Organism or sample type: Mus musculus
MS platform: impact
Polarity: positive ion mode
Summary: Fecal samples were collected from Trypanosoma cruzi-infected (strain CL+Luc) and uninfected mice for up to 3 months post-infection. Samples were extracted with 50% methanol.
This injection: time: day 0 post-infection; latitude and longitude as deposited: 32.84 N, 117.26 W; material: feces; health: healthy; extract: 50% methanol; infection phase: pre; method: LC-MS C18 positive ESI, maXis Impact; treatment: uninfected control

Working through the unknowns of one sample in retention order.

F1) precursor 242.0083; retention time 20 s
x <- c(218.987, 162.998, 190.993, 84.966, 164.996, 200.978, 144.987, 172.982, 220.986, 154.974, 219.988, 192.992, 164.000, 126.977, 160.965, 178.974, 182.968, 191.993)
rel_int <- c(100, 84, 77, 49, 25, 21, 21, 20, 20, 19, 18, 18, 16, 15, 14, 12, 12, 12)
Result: Likely inorganic or metal-containing ion.

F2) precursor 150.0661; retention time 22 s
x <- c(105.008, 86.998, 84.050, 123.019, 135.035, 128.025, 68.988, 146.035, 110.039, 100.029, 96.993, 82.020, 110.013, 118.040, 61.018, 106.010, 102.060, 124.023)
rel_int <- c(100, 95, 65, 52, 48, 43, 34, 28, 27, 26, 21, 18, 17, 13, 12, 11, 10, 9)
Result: Neutral losses: CH4O to 118.040, C2H7N to 105.008.

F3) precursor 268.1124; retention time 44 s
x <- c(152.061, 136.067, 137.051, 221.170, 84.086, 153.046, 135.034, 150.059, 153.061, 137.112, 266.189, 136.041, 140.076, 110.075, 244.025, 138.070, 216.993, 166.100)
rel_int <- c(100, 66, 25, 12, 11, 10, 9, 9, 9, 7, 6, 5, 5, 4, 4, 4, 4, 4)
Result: Candidate ion formulas, none certain: C12H18N3O2S+ 0.26.

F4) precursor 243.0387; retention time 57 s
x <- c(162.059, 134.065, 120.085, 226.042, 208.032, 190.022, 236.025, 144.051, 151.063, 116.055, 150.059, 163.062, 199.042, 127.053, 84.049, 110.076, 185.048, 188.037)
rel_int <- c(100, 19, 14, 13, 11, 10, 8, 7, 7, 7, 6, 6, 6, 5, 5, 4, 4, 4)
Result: Candidate ion formulas, none certain: C10H9F2N2OS+ 0.62. Top candidate: [M+H]+ of C10H8F2N2OS.

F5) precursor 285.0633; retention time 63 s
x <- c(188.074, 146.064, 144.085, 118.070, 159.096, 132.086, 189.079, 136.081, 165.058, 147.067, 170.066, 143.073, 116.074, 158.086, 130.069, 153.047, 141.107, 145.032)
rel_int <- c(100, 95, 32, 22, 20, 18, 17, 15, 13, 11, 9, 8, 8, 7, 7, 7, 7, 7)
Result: Ion formula probably C11H14N2O5P+. Much of the strong signal is not assigned to this ion.

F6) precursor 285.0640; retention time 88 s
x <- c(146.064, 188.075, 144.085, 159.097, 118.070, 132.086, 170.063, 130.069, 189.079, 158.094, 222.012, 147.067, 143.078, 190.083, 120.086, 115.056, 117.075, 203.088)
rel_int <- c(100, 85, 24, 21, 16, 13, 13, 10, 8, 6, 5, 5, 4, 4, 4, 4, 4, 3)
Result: Ion formula probably C11H14N2O5P+. Much of the strong signal is not assigned to this ion.

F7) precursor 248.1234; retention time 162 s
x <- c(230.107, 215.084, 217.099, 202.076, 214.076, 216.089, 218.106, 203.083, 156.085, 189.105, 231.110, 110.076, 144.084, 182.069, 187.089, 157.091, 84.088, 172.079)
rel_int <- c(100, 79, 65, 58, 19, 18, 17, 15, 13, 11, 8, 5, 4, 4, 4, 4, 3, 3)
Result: Likely metal adduct ion.

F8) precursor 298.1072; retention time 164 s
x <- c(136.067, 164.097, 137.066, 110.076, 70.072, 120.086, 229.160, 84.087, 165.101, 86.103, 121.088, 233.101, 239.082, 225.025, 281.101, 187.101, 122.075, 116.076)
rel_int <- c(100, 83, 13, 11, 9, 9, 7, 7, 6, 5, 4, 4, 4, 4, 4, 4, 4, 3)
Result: Candidate ion formulas, none certain: C10H21NO7P+ 0.12.
